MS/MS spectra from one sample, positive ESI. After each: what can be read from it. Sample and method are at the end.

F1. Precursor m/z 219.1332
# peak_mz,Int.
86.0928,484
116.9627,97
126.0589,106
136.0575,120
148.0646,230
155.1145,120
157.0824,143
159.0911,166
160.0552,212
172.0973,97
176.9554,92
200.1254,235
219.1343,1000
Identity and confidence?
The ion is C9H19N2O4+. This scan alone may not settle the call. Much of the strong signal is not assigned to this ion. It comes off at 31 s.

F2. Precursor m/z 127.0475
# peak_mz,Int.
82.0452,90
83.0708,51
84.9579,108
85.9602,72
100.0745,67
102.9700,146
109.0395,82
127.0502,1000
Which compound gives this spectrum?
Reads as inorganic or metal-containing ion. This scan alone may not settle the call. (p = 0.54). It comes off at 32 s.

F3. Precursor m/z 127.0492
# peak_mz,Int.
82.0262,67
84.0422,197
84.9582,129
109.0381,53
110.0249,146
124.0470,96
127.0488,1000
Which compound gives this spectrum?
The ion is C5H7N2O2+. This scan alone may not settle the call. It comes off at 34 s.

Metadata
Organism or sample type: Homo sapiens
Mass spectrometer: maXis
Study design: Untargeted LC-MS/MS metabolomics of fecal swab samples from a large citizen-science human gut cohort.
Clinical group: healthy
Extract: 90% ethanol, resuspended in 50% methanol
Material: feces
Project: AmericanGut3K dataset
Repository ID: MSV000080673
